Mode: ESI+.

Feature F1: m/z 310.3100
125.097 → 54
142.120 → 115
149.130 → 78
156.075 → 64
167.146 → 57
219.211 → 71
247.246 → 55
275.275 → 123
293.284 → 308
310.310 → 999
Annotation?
Ion formula probably C20H40NO+. Eluted at 12.8 min.

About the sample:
Source given for the study: mixed oral bacterial isolates
Instrument: maXis
Material: biofilm extract
Project: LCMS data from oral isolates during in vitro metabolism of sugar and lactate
Tags: oral bacteria
